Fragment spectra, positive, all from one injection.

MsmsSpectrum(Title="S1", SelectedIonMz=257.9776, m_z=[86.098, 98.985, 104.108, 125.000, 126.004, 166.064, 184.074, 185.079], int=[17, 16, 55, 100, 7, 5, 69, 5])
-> No formula scored well. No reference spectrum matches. Retention 0.2 min.

MsmsSpectrum(Title="S2", SelectedIonMz=296.0668, m_z=[71.071, 86.097, 104.108, 114.066, 115.032, 116.071, 118.085, 146.036, 203.053, 236.995, 296.063], int=[3, 20, 100, 27, 3, 10, 7, 4, 60, 23, 9], ion=["", "C5H12N+", "C5H14NO+ choline", "", "", "C5H10NO2+", "", "", "", "", ""])
-> [M+K]+ of C8H20NO6P, probably Glycero-3-phosphocholine, C[N+](C)(C)CCOP(=O)([O-])OCC(O)CO. Estimated probability 0.85. Retention 0.2 min.
Structure candidates for C8H20NO6P [M+K]+, most likely first: Glycero-3-phosphocholine, C[N+](C)(C)CCOP(=O)([O-])OCC(O)CO 0.85 | other 0.15

MsmsSpectrum(Title="S3", SelectedIonMz=254.1618, m_z=[70.066, 98.061, 122.097, 125.071, 154.074, 167.118, 168.121, 194.129, 195.113, 196.117, 254.161], int=[3, 9, 3, 23, 3, 28, 2, 4, 100, 8, 9], ion=["", "C5H8NO+", "", "C6H9N2O+", "", "C9H15N2O+ (C2H5N3O lost)", "", "", "C10H15N2O2+ (CH5N3 lost)", "", "C11H20N5O2+ (precursor)"])
-> [M+H]+ of C11H19N5O2; a weak lead is Verpacamide A, NC(N)=NCCCC1NC(=O)C2CCCN2C1=O or something close to it. Estimated probability 0.68. Retention 0.4 min.
Structure candidates for C11H19N5O2 [M+H]+, most likely first: Verpacamide A, NC(N)=NCCCC1NC(=O)C2CCCN2C1=O 0.68 | other 0.32

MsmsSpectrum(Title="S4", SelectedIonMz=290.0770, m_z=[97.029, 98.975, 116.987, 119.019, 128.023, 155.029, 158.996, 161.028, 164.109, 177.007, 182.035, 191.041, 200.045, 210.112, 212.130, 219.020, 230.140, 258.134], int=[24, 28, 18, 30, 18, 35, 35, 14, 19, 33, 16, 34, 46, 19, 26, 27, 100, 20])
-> Mass differences fit HPO3 to 210.112, C6H10O5 to 128.023. Low-mass fragments fit 97.029 C5H5O2+. No formula scored well. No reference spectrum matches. Retention 0.4 min.

MsmsSpectrum(Title="S5", SelectedIonMz=529.2029, m_z=[130.065, 132.079, 146.060, 188.071, 189.075, 205.097, 229.099, 230.082, 247.108, 258.115, 292.119, 294.132, 331.128, 332.114, 349.140, 350.124, 367.147, 527.159], int=[19, 9, 8, 98, 18, 15, 11, 29, 11, 11, 10, 7, 9, 9, 11, 21, 13, 100], ion=["C9H8N+", "", "C9H8NO+", "C11H10NO2+", "", "C11H13N2O2+", "C13H13N2O2+", "C13H12NO3+", "C13H15N2O3+", "C18H14N2+•", "C15H18NO5+", "", "", "C17H18NO6+", "C17H21N2O6+", "C17H20NO7+", "", ""])
-> C23H33N2O12+; most likely C23H32N2O12 as [M+H]+. No structure assigned. Estimated probability 0.98. Retention 0.4 min.

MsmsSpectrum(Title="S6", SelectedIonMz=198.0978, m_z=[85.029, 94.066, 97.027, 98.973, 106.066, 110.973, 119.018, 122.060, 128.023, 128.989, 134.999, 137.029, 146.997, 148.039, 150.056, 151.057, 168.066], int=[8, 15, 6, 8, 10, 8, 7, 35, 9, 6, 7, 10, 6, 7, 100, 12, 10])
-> Low-mass fragments fit 94.066 C6H8N+. No formula scored well. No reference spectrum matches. Retention 0.6 min.

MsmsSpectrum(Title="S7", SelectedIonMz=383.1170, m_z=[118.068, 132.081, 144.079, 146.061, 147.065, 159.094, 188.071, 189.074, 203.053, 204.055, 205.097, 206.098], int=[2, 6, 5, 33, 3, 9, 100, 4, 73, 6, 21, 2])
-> Best ion formula, uncertain: C12H24NaO12+. This ion alone may not settle the call. Some main peaks are unassigned, so the spectrum may be mixed. Retention 0.9 min.

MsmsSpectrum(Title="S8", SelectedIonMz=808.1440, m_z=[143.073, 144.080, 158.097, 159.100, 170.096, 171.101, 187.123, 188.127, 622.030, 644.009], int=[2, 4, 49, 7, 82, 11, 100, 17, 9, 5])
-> Low-mass fragments fit 170.096 C12H12N+, 158.097 C11H12N+. No formula scored well. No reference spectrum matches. Retention 2.9 min.

MsmsSpectrum(Title="S9", SelectedIonMz=187.1236, m_z=[103.053, 117.064, 128.063, 129.071, 130.066, 131.069, 142.067, 143.073, 144.080, 154.066, 155.073, 156.079, 158.097, 168.081, 170.097], int=[4, 5, 16, 4, 11, 4, 7, 100, 17, 22, 26, 4, 76, 12, 38], ion=["", "", "C10H8+•", "", "C9H8N+ (C3H7N lost)", "", "", "C10H9N+•", "", "", "C11H9N+•", "", "C11H12N+ (CH3N lost)", "", "C12H12N+ (NH3 lost)"])
-> Tentatively Tetrahydroharman, CC1NCCc2c1[nH]c1ccccc21 (C12H14N2, [M+H]+). Estimated probability 0.62. Retention 3.0 min.
Structure candidates for C12H14N2 [M+H]+, most likely first: Tetrahydroharman, CC1NCCc2c1[nH]c1ccccc21 0.62 | 1-methyl-2,3,4,5-tetrahydro-1H-pyrido[4,3-b]indole, CC1NCCc2[nH]c3ccccc3c21 0.06 | other 0.32

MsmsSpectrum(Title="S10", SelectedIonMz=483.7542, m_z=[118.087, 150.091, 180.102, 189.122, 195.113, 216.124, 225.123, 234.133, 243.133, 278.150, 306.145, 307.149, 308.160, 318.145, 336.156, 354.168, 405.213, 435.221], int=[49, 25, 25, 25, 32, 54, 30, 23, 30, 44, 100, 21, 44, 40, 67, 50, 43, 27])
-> Low-mass fragments fit 118.087 C5H12NO2+. No formula scored well. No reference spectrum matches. Retention 3.3 min.

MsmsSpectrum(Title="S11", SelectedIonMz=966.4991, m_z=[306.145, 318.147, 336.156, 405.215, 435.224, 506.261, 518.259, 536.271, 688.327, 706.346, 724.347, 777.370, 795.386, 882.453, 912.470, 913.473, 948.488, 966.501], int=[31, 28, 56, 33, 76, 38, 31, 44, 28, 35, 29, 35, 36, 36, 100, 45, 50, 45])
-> Mass differences fit H2O to 948.488, 3 H2O to 912.470. No formula scored well. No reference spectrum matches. Retention 3.3 min.

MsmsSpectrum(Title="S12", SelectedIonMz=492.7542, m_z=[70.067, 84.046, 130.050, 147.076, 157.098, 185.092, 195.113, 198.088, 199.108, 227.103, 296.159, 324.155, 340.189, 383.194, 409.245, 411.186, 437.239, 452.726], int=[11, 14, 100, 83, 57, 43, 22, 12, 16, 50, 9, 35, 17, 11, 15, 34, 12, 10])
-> Low-mass fragments fit 147.076 C5H11N2O3+, 130.050 C5H8NO3+, 84.046 C4H6NO+. No formula scored well. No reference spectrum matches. Retention 3.3 min.

MsmsSpectrum(Title="S13", SelectedIonMz=356.1841, m_z=[86.097, 99.082, 104.107, 125.000, 173.118, 184.074, 185.076, 356.183], int=[8, 2, 20, 24, 16, 100, 5, 3], ion=["C5H12N+", "", "C5H14NO+", "C2H6O4P+", "C9H17O3+", "C5H15NO4P+", "", "C14H31NO7P+ (precursor)"])
-> Probably LPC 6:0, C14H30NO7P, as [M+H]+. Estimated probability 0.75. Retention 3.4 min.

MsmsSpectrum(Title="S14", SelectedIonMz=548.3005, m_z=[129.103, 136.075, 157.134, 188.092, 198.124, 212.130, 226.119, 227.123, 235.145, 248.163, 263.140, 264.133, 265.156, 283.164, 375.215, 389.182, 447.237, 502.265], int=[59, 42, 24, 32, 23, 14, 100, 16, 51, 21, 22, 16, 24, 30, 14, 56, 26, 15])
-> Low-mass fragments fit 129.103 C6H13N2O+. No formula scored well. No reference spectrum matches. Retention 3.6 min.

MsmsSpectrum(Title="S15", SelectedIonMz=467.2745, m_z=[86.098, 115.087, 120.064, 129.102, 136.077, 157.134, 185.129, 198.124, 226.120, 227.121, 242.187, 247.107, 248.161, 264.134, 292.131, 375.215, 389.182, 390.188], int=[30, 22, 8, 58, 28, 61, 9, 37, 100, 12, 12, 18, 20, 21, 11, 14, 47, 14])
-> Low-mass fragments fit 157.134 C8H17N2O+, 136.077 C8H10NO+, 115.087 C5H11N2O+. Commonly read as 136.077 (tyrosine immonium), though other structures fit. No formula scored well. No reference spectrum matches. Retention 3.6 min.

MsmsSpectrum(Title="S16", SelectedIonMz=311.0815, m_z=[92.050, 108.045, 109.048, 110.060, 127.050, 141.054, 154.062, 155.069, 156.012, 156.077, 157.015, 157.049, 157.080, 173.058, 218.024, 230.080, 245.104, 311.081], int=[11, 42, 2, 2, 4, 5, 12, 9, 36, 100, 2, 4, 6, 9, 7, 4, 11, 15], ion=["C6H6N+ (*c1ccc(N)cc1)", "C6H6NO+", "", "", "", "", "C6H8N3O2+ (*Nc1cc(OC)nc(OC)n1)", "", "C6H6NO2S+ (*S(=O)(=O)c1ccc(N)cc1)", "C6H10N3O2+ (*Nc1cc(OC)nc(OC)n1)", "", "", "", "", "C6H8N3O4S+ (*S(=O)(=O)Nc1cc(OC)nc(OC)n1)", "", "C12H13N4O2+ (H2O2S lost)", "C12H15N4O4S+ (precursor)"])
-> [M+H]+ of C12H14N4O4S, probably Sulfadimethoxine, COc1cc(NS(=O)(=O)c2ccc(N)cc2)nc(OC)n1. Likely class: Benzene and substituted derivatives. Estimated probability 0.79. Retention 4.3 min.
Structure candidates for C12H14N4O4S [M+H]+, most likely first: Sulfadimethoxine, COc1cc(NS(=O)(=O)c2ccc(N)cc2)nc(OC)n1 0.79 | sulphamoprine, COc1cc(OC)nc(NS(=O)(=O)c2ccc(N)cc2)n1 0.09 | Sulfadoxine, COc1ncnc(NS(=O)(=O)c2ccc(N)cc2)c1OC 0.05 | other 0.07

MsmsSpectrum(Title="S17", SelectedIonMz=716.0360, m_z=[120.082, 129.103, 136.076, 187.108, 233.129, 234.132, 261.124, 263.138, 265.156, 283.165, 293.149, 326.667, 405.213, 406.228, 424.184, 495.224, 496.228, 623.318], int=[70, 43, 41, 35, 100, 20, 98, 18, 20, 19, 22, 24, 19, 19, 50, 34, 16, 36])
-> Low-mass fragments fit 129.103 C6H13N2O+, 120.082 C8H10N+. Commonly read as 120.082 (phenylalanine immonium), though other structures fit. No formula scored well. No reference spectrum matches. Retention 4.4 min.

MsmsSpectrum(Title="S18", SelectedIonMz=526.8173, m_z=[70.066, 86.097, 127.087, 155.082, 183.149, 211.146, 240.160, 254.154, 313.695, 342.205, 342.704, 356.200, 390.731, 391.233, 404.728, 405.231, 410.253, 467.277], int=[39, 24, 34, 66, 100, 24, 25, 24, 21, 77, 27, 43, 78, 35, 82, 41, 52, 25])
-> Low-mass fragments fit 155.082 C7H11N2O2+, 86.097 C5H12N+, 70.066 C4H8N+. Commonly read as 86.097 (leucine or isoleucine immonium), 70.066 (proline immonium), though other structures fit. No formula scored well. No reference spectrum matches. Retention 4.4 min.

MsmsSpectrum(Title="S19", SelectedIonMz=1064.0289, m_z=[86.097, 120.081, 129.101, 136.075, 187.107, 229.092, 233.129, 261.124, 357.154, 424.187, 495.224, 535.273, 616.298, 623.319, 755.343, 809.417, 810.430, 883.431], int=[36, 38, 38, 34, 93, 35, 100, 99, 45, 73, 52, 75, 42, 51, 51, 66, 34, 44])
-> Low-mass fragments fit 120.081 C8H10N+, 86.097 C5H12N+. Commonly read as 120.081 (phenylalanine immonium), 86.097 (leucine or isoleucine immonium), though other structures fit. No formula scored well. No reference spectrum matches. Retention 4.4 min.

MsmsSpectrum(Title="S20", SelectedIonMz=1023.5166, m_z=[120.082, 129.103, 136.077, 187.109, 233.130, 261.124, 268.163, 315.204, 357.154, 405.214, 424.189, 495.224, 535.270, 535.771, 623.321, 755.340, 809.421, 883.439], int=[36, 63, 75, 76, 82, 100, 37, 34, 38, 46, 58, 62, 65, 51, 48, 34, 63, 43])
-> Low-mass fragments fit 136.077 C8H10NO+, 129.103 C6H13N2O+, 120.082 C8H10N+. Commonly read as 136.077 (tyrosine immonium), 120.082 (phenylalanine immonium), though other structures fit. No formula scored well. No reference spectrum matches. Retention 4.4 min.

MsmsSpectrum(Title="S21", SelectedIonMz=576.3508, m_z=[70.066, 86.097, 155.082, 183.150, 211.145, 231.172, 342.205, 342.707, 356.201, 390.730, 391.231, 404.727, 405.229, 410.255, 447.271, 447.776, 461.269, 461.769], int=[22, 32, 22, 35, 28, 42, 40, 21, 19, 61, 31, 100, 43, 25, 16, 15, 21, 15], ion=["C4H8N+", "C5H12N+", "C7H11N2O2+", "C10H19N2O+", "C11H19N2O2+", "C11H23N2O3+", "", "", "", "", "C15H31N6O6+", "", "C23H33O6+", "", "C22H35N6O4+", "", "", ""])
-> Best ion formula, uncertain: C28H46N7O6+. The call may need more than this one scan. Estimated probability 0.59. Retention 4.5 min.

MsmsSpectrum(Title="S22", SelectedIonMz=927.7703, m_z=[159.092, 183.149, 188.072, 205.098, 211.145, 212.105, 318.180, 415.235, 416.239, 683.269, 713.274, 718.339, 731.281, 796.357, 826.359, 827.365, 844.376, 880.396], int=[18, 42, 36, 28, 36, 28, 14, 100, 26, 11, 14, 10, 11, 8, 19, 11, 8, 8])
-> Low-mass fragments fit 159.092 C10H11N2+. Commonly read as 159.092 (tryptophan immonium), though other structures fit. No formula scored well. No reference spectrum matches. Retention 4.6 min.

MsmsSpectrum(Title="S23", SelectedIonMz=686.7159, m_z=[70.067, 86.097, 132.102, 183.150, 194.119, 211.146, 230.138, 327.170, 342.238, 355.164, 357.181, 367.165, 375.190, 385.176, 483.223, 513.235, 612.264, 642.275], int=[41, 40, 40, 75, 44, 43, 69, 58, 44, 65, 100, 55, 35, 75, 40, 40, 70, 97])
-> Low-mass fragments fit 86.097 C5H12N+. Commonly read as 86.097 (leucine or isoleucine immonium), though other structures fit. No formula scored well. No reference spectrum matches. Retention 4.8 min.

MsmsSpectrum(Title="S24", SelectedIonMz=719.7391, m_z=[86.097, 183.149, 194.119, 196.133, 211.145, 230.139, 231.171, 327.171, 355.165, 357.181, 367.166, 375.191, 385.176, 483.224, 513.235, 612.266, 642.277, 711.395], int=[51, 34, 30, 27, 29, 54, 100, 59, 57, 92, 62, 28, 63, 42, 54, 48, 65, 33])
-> Low-mass fragments fit 86.097 C5H12N+. Commonly read as 86.097 (leucine or isoleucine immonium), though other structures fit. No formula scored well. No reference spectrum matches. Retention 4.9 min.

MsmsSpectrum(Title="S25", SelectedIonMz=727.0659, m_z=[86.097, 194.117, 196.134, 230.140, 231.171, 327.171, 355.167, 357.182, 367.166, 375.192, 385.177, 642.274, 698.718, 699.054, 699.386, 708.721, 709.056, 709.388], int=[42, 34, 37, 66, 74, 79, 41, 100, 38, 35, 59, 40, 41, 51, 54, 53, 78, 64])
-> Mass differences fit H2O to 709.056. Low-mass fragments fit 86.097 C5H12N+. Commonly read as 86.097 (leucine or isoleucine immonium), though other structures fit. No formula scored well. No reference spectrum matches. Retention 4.9 min.

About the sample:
Source given for the study: food metagenome
Acquired on: maXis
This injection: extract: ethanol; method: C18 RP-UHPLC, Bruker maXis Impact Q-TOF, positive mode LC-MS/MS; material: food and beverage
Data set: Global Foodomics dataset 3500
